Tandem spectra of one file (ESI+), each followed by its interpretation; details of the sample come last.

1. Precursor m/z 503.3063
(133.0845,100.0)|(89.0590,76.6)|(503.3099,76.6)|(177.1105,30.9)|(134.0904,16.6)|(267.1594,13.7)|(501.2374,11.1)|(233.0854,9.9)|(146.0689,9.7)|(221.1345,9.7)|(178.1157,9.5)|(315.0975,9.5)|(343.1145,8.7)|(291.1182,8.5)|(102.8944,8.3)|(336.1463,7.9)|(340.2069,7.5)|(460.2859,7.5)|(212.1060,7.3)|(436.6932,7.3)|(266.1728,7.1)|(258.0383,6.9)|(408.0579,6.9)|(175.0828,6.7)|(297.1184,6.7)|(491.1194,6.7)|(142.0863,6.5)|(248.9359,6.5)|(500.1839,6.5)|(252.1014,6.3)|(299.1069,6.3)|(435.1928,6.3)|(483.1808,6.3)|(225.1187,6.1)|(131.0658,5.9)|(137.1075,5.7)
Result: Fragments with one fitting formula: 142.0863 C7H12NO2+, 137.1075 C8H13N2+. Retention 159 s.

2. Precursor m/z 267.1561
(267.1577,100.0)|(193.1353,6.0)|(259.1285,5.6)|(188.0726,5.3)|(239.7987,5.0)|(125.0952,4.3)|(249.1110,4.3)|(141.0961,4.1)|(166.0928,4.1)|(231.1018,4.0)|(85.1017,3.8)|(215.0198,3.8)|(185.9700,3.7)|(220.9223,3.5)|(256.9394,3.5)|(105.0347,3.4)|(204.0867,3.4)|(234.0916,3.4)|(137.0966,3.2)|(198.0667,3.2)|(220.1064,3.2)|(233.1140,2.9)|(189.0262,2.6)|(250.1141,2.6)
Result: Tentative composition C13H24NaO4+. This scan alone may not settle the call. Retention 160 s.

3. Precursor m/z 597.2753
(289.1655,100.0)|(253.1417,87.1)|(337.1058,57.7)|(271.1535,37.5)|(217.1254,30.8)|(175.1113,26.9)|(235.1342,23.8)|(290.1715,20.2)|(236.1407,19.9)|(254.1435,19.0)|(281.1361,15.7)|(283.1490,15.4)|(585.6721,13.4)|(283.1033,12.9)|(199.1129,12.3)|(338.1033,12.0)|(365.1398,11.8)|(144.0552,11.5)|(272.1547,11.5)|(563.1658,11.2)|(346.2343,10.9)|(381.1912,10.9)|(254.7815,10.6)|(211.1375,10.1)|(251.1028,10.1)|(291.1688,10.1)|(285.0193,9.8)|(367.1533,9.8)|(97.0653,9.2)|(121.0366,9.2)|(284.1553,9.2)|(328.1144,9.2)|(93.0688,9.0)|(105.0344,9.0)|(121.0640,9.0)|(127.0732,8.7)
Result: Likely formula C26H44O15 ([M+H]+, ion C26H45O15+). Retention 160 s.

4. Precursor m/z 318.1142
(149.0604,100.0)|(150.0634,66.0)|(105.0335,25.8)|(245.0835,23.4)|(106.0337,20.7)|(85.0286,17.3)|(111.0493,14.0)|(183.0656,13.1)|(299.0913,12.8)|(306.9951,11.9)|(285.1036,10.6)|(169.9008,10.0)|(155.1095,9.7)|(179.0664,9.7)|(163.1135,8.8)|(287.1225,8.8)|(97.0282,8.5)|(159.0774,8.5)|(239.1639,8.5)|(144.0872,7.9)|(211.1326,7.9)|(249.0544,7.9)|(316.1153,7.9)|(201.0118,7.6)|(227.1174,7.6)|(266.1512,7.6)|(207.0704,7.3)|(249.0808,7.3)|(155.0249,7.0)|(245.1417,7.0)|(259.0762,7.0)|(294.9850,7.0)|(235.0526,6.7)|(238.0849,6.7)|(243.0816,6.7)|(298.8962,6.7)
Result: Fragments with one fitting formula: 97.0282 C5H5O2+, 85.0286 C4H5O2+. Retention 161 s.

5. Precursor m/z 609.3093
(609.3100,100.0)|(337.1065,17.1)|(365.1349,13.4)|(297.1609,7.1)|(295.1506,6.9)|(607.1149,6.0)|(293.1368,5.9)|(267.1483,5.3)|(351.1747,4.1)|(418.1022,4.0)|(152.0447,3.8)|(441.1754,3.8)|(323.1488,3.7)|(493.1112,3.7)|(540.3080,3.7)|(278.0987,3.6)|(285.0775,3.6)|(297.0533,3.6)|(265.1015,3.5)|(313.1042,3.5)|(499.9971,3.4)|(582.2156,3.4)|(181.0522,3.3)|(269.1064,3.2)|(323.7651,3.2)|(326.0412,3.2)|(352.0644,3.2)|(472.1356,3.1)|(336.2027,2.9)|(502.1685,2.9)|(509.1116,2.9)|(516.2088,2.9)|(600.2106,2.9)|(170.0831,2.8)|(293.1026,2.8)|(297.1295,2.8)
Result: Ion formula C26H50NaO14+; adduct and structure open. This ion alone may not settle the call. Retention 161 s.

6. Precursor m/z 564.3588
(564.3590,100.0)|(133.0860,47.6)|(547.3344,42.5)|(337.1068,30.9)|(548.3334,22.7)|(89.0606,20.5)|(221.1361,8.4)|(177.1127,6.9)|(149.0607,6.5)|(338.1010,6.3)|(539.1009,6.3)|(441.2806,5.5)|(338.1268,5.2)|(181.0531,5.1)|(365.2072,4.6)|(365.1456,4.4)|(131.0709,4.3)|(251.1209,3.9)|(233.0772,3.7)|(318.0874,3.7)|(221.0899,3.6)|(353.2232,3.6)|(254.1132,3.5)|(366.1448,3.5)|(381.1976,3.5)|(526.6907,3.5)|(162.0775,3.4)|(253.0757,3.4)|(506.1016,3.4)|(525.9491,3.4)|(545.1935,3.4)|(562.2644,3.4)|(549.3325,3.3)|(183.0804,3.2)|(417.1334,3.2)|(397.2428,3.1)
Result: [M+NH4]+ of C24H50O13, probably dodecaethylene glycol, OCCOCCOCCOCCOCCOCCOCCOCCOCCOCCOCCOCCO. Likely class: Organooxygen compounds. Estimated probability 0.82. Retention 163 s.
Peak formulas, by exact mass: 564.3590 C24H54NO13+ precursor; 547.3344 C24H51O13+ (NH3 lost); 183.0804 C13H11O+; 181.0531 C12H7NO+•; 177.1127 C8H17O4+; 133.0860 C6H13O3+; 131.0709 C6H11O3+; 89.0606 C4H9O2+
Candidates for C24H50O13 [M+NH4]+, with the chance of each: dodecaethylene glycol, OCCOCCOCCOCCOCCOCCOCCOCCOCCOCCOCCOCCO 82%; COC(COCCOCCOCCOCCOCCOCCOCCOCCOCCOCCO)OC 6%; not listed 12%

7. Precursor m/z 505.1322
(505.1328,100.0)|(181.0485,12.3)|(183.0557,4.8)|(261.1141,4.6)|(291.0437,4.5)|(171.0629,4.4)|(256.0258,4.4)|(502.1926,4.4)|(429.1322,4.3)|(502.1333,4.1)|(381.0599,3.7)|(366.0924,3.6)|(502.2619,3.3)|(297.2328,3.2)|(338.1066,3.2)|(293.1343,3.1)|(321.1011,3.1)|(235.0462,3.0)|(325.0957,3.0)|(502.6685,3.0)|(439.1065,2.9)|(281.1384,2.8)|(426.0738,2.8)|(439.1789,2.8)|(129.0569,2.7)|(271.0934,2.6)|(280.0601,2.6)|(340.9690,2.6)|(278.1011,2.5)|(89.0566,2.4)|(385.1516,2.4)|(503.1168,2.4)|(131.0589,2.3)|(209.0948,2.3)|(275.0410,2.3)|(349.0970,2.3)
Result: Tentative composition C22H26NaO12+. This scan alone may not settle the call. Retention 164 s.

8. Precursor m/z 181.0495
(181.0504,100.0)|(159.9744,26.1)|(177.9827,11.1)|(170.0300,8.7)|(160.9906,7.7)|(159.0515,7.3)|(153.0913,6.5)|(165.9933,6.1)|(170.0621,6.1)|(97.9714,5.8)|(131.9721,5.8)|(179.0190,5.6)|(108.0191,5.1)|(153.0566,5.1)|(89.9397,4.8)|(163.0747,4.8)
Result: Tentative composition C9H9O4+. This scan alone may not settle the call. Retention 164 s.

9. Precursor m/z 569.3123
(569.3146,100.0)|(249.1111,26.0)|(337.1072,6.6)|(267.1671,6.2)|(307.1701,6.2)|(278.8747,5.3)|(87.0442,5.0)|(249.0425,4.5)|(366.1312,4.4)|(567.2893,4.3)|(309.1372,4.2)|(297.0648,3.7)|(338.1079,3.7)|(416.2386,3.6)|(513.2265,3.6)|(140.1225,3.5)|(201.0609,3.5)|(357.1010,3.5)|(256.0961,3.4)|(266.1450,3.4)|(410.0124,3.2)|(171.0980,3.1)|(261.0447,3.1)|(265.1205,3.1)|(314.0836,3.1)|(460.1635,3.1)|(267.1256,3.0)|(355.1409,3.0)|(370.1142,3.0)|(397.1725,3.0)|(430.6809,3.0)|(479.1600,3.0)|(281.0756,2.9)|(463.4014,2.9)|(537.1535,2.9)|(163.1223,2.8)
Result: Tentative composition C24H50NaO13+. This ion alone may not settle the call. Retention 165 s.

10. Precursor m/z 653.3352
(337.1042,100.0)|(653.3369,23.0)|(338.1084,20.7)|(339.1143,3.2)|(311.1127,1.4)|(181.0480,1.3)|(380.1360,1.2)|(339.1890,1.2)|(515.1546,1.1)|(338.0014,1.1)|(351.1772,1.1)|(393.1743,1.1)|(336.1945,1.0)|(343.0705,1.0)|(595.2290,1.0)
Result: Tentative composition C28H54NaO15+. This ion alone may not settle the call. Estimated probability 0.73. Retention 167 s.

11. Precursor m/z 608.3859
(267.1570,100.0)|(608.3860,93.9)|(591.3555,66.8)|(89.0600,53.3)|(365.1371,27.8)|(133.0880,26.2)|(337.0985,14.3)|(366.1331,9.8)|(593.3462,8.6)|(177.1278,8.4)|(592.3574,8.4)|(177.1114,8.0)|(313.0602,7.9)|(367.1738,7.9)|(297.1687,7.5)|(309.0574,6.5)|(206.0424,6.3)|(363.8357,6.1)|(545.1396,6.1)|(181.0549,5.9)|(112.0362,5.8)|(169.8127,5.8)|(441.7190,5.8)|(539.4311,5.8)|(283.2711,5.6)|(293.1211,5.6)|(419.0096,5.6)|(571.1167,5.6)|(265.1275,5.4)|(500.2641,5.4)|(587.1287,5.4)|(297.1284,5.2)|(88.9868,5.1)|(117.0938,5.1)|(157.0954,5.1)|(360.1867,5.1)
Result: Tentative composition C26H58NO14+. Retention 169 s.

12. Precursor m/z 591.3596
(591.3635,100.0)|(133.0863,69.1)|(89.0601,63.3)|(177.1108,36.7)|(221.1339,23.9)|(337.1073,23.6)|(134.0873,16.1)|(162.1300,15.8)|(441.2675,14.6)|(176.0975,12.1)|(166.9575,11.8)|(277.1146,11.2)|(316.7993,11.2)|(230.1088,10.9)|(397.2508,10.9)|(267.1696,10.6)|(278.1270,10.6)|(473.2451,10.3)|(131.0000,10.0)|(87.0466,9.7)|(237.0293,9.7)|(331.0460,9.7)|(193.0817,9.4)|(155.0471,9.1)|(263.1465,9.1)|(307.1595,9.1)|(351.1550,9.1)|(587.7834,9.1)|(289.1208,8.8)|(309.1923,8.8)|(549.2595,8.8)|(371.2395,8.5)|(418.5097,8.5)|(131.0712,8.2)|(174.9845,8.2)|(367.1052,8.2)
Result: Fragments with one fitting formula: 133.0863 C6H13O3+, 89.0601 C4H9O2+. Often a marker: 133.0863 (polyethylene glycol unit), 89.0601 (polyethylene glycol unit); isomers are possible. Retention 169 s.

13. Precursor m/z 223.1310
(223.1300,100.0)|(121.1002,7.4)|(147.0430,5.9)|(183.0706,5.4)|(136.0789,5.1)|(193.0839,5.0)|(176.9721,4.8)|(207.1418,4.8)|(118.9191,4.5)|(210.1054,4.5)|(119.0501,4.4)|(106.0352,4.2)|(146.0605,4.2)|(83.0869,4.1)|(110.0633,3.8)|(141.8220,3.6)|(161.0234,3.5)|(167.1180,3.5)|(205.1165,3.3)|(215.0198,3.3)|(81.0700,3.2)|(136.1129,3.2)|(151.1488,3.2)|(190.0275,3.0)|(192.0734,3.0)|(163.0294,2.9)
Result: Tentative composition C11H20NaO3+. This scan alone may not settle the call. Retention 170 s.

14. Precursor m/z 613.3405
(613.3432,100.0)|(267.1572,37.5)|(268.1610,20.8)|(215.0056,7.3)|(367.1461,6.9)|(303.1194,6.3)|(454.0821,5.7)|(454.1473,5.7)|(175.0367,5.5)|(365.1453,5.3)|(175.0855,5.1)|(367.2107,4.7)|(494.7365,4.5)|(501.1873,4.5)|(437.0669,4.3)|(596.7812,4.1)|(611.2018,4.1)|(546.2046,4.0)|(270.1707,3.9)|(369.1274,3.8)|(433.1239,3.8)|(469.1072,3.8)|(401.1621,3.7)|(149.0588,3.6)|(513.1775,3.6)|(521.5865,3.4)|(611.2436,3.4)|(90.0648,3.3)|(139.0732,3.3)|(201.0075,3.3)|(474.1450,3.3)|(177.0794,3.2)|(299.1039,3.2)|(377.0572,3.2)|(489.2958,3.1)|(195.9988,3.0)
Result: Ion formula C26H54NaO14+; adduct and structure open. This ion alone may not settle the call. Retention 170 s.

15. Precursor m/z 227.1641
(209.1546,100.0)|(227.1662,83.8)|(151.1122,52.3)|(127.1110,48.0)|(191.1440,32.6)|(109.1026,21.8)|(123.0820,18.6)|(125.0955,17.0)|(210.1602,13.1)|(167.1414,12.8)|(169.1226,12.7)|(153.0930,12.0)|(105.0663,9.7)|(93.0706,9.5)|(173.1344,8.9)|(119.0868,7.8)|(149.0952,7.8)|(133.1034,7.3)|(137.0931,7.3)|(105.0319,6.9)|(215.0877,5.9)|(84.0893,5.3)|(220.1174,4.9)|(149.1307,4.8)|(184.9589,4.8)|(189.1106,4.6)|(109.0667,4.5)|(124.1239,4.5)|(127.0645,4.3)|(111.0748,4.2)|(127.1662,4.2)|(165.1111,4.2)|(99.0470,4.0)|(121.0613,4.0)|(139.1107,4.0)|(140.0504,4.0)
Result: Mass differences fit H2O to 209.1546, 2 H2O to 191.1440. Fragments with one fitting formula: 169.1226 C10H17O2+, 151.1122 C10H15O+. Retention 170 s.

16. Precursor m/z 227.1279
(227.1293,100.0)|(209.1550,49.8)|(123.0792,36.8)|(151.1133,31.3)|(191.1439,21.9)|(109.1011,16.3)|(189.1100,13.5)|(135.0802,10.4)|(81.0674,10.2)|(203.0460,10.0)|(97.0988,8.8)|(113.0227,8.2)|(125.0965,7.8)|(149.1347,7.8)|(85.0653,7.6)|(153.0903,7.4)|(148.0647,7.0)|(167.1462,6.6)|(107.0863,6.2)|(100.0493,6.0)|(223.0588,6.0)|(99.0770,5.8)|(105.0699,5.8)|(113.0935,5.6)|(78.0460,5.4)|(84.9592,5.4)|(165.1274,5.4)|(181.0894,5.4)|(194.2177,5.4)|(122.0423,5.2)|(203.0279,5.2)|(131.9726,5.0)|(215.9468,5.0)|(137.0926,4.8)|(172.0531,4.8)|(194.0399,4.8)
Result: Fragments with one fitting formula: 165.1274 C11H17O+, 135.0802 C9H11O+, 125.0965 C8H13O+, 113.0227 C5H5O3+, 109.1011 C8H13+, 105.0699 C8H9+, 85.0653 C5H9O+. Retention 171 s.

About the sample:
Sample origin: Homo sapiens
Instrument: maXis
Material: feces
Data set: Danone fermentation study
